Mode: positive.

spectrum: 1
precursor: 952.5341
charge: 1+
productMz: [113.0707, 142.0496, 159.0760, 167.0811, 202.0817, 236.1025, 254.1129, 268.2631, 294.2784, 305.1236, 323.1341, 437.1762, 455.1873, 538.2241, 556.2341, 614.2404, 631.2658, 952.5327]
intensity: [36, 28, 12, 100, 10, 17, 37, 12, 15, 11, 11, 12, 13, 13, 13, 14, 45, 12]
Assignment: Small ions: 167.0811 C8H11N2O2+, 159.0760 C6H11N2O3+, 142.0496 C6H8NO3+, 113.0707 C5H9N2O+. Formula: undetermined. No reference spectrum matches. RT 355 s.

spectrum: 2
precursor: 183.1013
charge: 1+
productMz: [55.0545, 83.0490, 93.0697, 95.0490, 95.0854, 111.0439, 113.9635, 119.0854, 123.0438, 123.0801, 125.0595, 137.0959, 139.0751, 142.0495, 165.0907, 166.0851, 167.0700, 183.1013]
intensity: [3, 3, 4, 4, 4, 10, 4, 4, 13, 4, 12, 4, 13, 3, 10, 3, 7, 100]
annotation: ["C4H7+", "C5H7O+", "C7H9+", "C6H7O+", "C7H11+", "C6H7O2+", null, "C9H11+", "C7H7O2+", "C8H11O+", "C7H9O2+", "C9H13O+", "C8H11O2+", null, "C10H13O2+", null, "C9H11O3+", "C10H15O3+ (precursor)"]
Assignment: Ion C10H15O3+, likely [M+H]+ of C10H14O3; structure open. Estimated probability 0.87. RT 371 s.

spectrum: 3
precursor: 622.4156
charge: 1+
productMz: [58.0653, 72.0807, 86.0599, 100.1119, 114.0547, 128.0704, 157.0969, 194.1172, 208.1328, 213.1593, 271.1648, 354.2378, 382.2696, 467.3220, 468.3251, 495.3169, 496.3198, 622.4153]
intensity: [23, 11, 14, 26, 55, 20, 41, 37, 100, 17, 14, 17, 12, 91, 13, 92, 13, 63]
annotation: ["C3H8N+", "C4H10N+", "C4H8NO+", "C6H14N+", "C5H8NO2+", "C6H10NO2+", "C7H13N2O2+", "C11H16NO2+", "C12H18NO2+", "C11H21N2O2+", "C13H23N2O4+", "C18H32N3O4+", "C20H36N3O4+", "C24H43N4O5+", null, "C25H43N4O6+", null, "C32H56N5O7+ (precursor)"]
Assignment: [M+H]+ of C32H55N5O7; a weak lead is Homodestcardin, CCC(C)C1NC(=O)C2C(C)CCN2C(=O)C(CC(C)C)OC(=O)CCNC(=O)C(C)N(C)C(=O)C(C(C)CC)N(C)C1=O or something close to it. Likely class: Peptidomimetics. Estimated probability 0.51. RT 369 s.
Chance of each structure for C32H55N5O7 [M+H]+: Homodestcardin, CCC(C)C1NC(=O)C2C(C)CCN2C(=O)C(CC(C)C)OC(=O)CCNC(=O)C(C)N(C)C(=O)C(C(C)CC)N(C)C1=O (0.38); CCC(C)C1C(=O)N(C)C(C)C(=O)NCCC(=O)OC(CC(C)C)C(=O)N2CCCC2C(=O)NC(C)(C(C)CC)C(=O)N1C (0.06); CCC(C)C1NC(=O)C2C(C)CCN2C(=O)C(C(C)CC)OC(=O)CCNC(=O)C(C)N(C)C(=O)C(C(C)CC)N(C)C1=O (in silico) (0.03); something else (0.53)

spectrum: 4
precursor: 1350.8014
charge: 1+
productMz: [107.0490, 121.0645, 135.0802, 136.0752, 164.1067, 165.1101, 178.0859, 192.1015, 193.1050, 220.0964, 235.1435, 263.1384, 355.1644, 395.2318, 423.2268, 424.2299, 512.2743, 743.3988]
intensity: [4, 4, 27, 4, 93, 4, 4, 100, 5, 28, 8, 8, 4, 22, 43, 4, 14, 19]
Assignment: Small ions: 164.1067 C10H14NO+, 135.0802 C9H11O+. Formula: undetermined. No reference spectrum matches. RT 358 s.

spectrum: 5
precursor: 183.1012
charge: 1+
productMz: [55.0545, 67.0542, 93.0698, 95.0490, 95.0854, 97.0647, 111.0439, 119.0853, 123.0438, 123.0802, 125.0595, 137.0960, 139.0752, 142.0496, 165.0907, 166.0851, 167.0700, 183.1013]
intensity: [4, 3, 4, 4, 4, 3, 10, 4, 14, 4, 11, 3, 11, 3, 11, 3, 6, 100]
annotation: ["C4H7+", "C5H7+", "C7H9+", "C6H7O+", "C7H11+", "C6H9O+", "C6H7O2+", "C9H11+", "C7H7O2+", "C8H11O+", "C7H9O2+", "C9H13O+", "C8H11O2+", null, "C10H13O2+", null, "C9H11O3+", "C10H15O3+ (precursor)"]
Assignment: Ion C10H15O3+, likely [M+H]+ of C10H14O3; structure open. Estimated probability 0.85. RT 349 s.

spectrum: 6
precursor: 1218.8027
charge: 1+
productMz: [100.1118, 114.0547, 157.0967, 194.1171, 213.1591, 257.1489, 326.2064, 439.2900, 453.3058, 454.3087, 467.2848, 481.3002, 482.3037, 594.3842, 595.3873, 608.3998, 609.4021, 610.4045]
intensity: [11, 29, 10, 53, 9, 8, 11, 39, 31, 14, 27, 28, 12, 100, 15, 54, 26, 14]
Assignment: Small ions: 157.0967 C7H13N2O2+, 114.0547 C5H8NO2+, 100.1118 C6H14N+. Formula: undetermined. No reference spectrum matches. RT 344 s.

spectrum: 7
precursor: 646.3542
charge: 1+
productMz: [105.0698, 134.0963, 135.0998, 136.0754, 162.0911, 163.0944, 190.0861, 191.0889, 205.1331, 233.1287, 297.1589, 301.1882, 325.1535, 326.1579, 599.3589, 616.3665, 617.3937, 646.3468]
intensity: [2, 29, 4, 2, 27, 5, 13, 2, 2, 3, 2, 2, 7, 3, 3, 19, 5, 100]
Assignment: Small ions: 136.0754 C8H10NO+, 134.0963 C9H12N+, 105.0698 C8H9+. Formula: undetermined. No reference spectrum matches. RT 359 s.

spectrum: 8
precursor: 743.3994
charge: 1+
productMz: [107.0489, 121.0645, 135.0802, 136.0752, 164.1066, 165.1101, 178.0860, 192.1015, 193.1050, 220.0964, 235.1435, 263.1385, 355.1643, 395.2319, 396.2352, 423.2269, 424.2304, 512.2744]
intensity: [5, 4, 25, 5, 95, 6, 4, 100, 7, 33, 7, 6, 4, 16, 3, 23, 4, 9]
annotation: ["C7H7O+", "C8H9O+", "C9H11O+", "C8H10NO+", "C10H14NO+", null, null, "C11H14NO2+", null, "C12H14NO3+", "C13H19N2O2+", "C14H19N2O3+", "C20H23N2O4+", "C24H31N2O3+", null, "C25H31N2O4+", null, "C28H38N3O6+"]
Assignment: Ion formula probably C42H55N4O8+. Estimated probability 0.78. RT 358 s.

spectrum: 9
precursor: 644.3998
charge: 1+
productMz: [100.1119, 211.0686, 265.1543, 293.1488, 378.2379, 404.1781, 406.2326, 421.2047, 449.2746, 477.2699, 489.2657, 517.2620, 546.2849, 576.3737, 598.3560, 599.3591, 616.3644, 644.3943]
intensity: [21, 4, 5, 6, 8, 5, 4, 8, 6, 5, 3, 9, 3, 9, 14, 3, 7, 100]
annotation: ["C6H14N+", "C7H12N2NaO4+", "C14H21N2O3+", "C15H21N2O4+", "C20H32N3O4+", "C18H27N3NaO6+", "C21H32N3O5+", "C18H30N4NaO6+", "C23H37N4O5+", "C24H37N4O6+", "C23H38N4NaO6+", "C24H38N4NaO7+", null, null, "C30H49N5NaO6+", null, null, "C32H55N5NaO7+ (precursor)"]
Assignment: Ion formula probably C32H55N5NaO7+. This ion alone may not settle the call. Estimated probability 0.65. RT 372 s.

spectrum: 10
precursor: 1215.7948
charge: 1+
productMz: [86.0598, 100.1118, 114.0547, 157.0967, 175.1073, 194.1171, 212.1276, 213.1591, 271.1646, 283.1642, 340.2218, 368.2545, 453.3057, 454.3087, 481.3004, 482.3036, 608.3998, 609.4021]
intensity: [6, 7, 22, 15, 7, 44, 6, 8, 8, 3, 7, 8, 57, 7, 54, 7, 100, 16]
annotation: ["C4H8NO+", "C6H14N+", "C5H8NO2+", "C7H13N2O2+", "C7H15N2O3+", "C11H16NO2+", "C11H18NO3+", "C11H21N2O2+", "C13H23N2O4+", null, "C17H30N3O4+", null, null, null, null, null, null, null]
Assignment: The ion is C62H107N10O14+. Likely class: Peptidomimetics. Estimated probability 0.93. RT 346 s.

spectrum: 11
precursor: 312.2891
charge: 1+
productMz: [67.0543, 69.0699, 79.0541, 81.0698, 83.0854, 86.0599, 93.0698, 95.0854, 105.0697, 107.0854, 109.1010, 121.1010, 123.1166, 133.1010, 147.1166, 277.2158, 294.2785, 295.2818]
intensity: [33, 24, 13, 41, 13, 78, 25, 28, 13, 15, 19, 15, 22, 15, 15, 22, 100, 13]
annotation: ["C5H7+", "C5H9+", "C6H7+", "C6H9+", "C6H11+", "C4H8NO+", "C7H9+", "C7H11+", "C8H9+", "C8H11+", "C8H13+", "C9H13+", "C9H15+", "C10H13+", "C11H15+", null, "C19H36NO+", null]
Assignment: Tentatively the lipid SPB 19:2;O2 (C19H37NO2, [M+H]+). Estimated probability 0.87. RT 367 s.

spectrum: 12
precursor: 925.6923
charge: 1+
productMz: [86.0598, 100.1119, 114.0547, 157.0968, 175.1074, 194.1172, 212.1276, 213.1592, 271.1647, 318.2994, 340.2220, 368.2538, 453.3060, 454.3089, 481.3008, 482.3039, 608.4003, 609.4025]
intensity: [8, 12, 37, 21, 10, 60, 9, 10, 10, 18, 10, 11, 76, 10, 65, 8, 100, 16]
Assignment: Small ions: 157.0968 C7H13N2O2+, 114.0547 C5H8NO2+, 100.1119 C6H14N+, 86.0598 C4H8NO+. Formula: undetermined. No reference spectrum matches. RT 356 s.

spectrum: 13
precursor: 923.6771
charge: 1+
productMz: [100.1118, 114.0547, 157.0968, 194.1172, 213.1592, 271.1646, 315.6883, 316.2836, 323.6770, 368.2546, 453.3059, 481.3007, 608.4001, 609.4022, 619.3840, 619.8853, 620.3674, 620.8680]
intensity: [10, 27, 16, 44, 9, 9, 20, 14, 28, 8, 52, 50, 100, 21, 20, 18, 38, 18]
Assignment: Small ions: 157.0968 C7H13N2O2+, 114.0547 C5H8NO2+, 100.1118 C6H14N+. Formula: undetermined. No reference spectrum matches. RT 344 s.

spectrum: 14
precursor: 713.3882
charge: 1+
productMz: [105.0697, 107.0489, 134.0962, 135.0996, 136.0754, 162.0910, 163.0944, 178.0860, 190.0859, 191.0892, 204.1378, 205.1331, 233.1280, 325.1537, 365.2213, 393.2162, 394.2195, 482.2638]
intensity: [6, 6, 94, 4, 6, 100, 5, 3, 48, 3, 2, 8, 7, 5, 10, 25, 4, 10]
annotation: ["C8H9+", "C7H7O+", "C9H12N+", null, "C8H10NO+", "C10H12NO+", null, null, "C11H12NO2+", null, null, "C12H17N2O+", "C13H17N2O2+", "C19H21N2O3+", "C23H29N2O2+", "C24H29N2O3+", null, "C27H36N3O5+"]
Assignment: Ion formula probably C41H53N4O7+. Estimated probability 0.56. RT 361 s.

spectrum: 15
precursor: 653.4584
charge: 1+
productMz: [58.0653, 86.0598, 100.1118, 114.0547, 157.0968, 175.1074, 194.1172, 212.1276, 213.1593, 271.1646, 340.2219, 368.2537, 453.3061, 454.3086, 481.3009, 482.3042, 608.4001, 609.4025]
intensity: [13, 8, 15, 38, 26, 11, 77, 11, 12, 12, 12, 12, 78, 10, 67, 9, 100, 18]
annotation: ["C3H8N+", "C4H8NO+", "C6H14N+", "C5H8NO2+", "C7H13N2O2+", "C7H15N2O3+", "C11H16NO2+", "C11H18NO3+", "C11H21N2O2+", "C13H23N2O4+", "C17H30N3O4+", "C19H34N3O4+", "C23H41N4O5+", null, "C24H41N4O6+", null, "C31H54N5O7+", null]
Assignment: Ion formula probably C33H61N6O7+. Estimated probability 0.55. RT 357 s.

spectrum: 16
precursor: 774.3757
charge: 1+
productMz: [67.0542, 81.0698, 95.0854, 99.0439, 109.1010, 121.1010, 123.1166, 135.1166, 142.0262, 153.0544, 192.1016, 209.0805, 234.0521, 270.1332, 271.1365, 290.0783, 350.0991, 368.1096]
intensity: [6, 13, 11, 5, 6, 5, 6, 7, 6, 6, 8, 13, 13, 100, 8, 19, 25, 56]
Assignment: Small ions: 153.0544 C8H9O3+, 135.1166 C10H15+, 123.1166 C9H15+, 121.1010 C9H13+, 109.1010 C8H13+, 99.0439 C5H7O2+, 95.0854 C7H11+, 81.0698 C6H9+, 67.0542 C5H7+. Formula: undetermined. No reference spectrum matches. RT 354 s.

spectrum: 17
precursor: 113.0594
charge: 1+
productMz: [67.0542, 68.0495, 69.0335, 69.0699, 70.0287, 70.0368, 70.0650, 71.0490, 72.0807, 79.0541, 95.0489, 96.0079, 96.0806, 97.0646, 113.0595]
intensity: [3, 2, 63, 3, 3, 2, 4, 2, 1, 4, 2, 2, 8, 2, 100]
annotation: ["C5H7+", null, "C4H5O+", "C5H9+", null, null, null, null, null, null, null, null, null, null, "C6H9O2+ (precursor)"]
Assignment: Tentatively (Hydroxyethyl)methacrylate, C=C(C)C(=O)OCCO (C6H10O3, [M+H-H2O]+). Estimated probability 0.67. RT 370 s.
Chance of each structure for C6H10O3 [M+H-H2O]+: (Hydroxyethyl)methacrylate, C=C(C)C(=O)OCCO (0.67); something else (0.33)

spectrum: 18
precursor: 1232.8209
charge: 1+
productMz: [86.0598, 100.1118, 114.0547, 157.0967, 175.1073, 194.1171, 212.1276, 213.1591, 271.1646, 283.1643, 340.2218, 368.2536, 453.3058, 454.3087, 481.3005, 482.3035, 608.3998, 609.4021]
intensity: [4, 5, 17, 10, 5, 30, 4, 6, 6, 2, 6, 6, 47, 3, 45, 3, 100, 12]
annotation: ["C4H8NO+", "C6H14N+", "C5H8NO2+", "C7H13N2O2+", "C7H15N2O3+", "C11H16NO2+", null, "C11H21N2O2+", "C13H23N2O4+", null, "C17H30N3O4+", "C19H34N3O4+", null, null, null, null, null, null]
Assignment: Ion C62H110N11O14+, likely [2M+NH4]+ of C31H53N5O7; structure open. Likely class: Peptidomimetics. This ion alone may not settle the call. Estimated probability 0.92. RT 345 s.

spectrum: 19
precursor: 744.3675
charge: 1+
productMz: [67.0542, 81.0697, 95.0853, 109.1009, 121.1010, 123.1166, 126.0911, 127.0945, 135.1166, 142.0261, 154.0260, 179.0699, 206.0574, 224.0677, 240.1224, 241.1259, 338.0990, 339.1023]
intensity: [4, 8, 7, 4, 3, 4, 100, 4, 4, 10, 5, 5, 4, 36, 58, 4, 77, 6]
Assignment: Small ions: 126.0911 C7H12NO+, 95.0853 C7H11+, 81.0697 C6H9+. Formula: undetermined. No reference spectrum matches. RT 352 s.

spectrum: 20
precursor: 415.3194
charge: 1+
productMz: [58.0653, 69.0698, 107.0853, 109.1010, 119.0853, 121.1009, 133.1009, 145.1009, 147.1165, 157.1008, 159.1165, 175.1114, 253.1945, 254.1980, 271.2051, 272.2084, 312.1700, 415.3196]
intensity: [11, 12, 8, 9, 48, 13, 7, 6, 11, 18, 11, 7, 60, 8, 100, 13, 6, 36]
annotation: [null, "C5H9+", "C8H11+", "C8H13+", "C9H11+", "C9H13+", "C10H13+", "C11H13+", "C11H15+", "C12H13+", "C12H15+", "C12H15O+", "C19H25+", null, "C19H27O+", null, null, "C27H43O3+ (precursor)"]
Assignment: [M+H]+ of C27H42O3; probably diosgenin, CC1CCC2(OC1)OC1CC3C4CC=C5CC(O)CCC5(C)C4CCC3(C)C1C2C or a near isomer. Estimated probability 0.77. RT 356 s.
Chance of each structure for C27H42O3 [M+H]+: diosgenin, CC1CCC2(OC1)OC1CC3C4CC=C5CC(O)CCC5(C)C4CCC3(C)C1C2C (0.23); CC1CCC2(OC1)OC1CC3C4CC(O)C5CC=CCC5(C)C4CCC3(C)C1C2C (0.07); Pseudodiosgenin, CC1=C(CCC(C)CO)OC2CC3C4CC=C5CC(O)CCC5(C)C4CCC3(C)C12 (0.04); something else (0.66)

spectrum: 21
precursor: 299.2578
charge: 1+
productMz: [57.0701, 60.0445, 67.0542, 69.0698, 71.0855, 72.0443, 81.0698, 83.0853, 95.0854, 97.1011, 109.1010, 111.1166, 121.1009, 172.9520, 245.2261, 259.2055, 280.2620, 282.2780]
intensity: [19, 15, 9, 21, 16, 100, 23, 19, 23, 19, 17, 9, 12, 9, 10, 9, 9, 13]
annotation: ["C4H9+", null, "C5H7+", "C5H9+", "C5H11+", null, "C6H9+", "C6H11+", "C7H11+", "C7H13+", "C8H13+", "C8H15+", "C9H13+", null, "C18H29+", null, null, null]
Assignment: Ion C18H35O3+, likely [M+H]+ of C18H34O3; structure open. Estimated probability 0.74. RT 366 s.
Chance of each structure for C18H34O3 [M+H]+: FA 18:1+1O, CCCCCCCCC1OC1CCCCCCCC(=O)O (0.08); something else (0.92)

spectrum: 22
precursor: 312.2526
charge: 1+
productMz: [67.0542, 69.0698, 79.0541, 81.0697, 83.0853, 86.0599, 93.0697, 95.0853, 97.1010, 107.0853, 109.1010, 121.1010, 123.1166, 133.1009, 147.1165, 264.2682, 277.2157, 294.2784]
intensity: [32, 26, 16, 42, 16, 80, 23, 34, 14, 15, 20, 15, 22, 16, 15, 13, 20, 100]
annotation: ["C5H7+", "C5H9+", "C6H7+", "C6H9+", "C6H11+", null, "C7H9+", "C7H11+", "C7H13+", "C8H11+", "C8H13+", "C9H13+", "C9H15+", "C10H13+", "C11H15+", null, "C18H29O2+", null]
Assignment: The ion is C18H34NO3+. Estimated probability 0.98. RT 369 s.

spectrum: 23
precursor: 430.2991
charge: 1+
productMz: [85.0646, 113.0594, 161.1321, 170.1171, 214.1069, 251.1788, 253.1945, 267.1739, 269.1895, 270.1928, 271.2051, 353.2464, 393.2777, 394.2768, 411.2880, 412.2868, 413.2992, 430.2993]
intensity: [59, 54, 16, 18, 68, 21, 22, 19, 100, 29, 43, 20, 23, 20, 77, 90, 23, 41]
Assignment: Small ions: 170.1171 C9H16NO2+, 161.1321 C12H17+, 113.0594 C6H9O2+, 85.0646 C5H9O+. Formula: undetermined. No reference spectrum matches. RT 368 s.

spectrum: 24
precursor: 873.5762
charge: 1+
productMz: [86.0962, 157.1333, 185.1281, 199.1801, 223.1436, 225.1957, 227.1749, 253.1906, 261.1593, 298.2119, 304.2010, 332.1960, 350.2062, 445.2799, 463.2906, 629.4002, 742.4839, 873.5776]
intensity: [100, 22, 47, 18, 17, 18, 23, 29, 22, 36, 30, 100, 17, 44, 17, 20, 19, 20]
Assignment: Small ions: 157.1333 C8H17N2O+, 86.0962 C5H12N+. Often a marker: 86.0962 (leucine or isoleucine immonium); isomers are possible. Formula: undetermined. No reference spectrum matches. RT 353 s.

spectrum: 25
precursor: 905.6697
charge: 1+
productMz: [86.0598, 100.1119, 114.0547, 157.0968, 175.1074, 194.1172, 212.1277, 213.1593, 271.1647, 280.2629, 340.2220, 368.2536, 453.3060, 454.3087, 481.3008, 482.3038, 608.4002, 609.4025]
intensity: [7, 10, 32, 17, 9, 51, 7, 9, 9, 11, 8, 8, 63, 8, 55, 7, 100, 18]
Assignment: Small ions: 157.0968 C7H13N2O2+, 114.0547 C5H8NO2+, 100.1119 C6H14N+, 86.0598 C4H8NO+. Formula: undetermined. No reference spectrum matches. RT 351 s.

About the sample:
Source: Alternaria
Acquired on: Q Exactive
Study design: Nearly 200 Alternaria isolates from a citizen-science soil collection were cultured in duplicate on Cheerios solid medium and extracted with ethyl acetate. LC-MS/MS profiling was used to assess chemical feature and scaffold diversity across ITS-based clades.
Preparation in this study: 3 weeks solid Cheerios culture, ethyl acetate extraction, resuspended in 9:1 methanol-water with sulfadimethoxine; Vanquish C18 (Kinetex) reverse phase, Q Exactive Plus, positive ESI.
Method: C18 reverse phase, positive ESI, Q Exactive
Time: 3 weeks
Extract: ethyl acetate
Material: fungal culture extract
Title: Chemical and Genetic Fungal Diversity
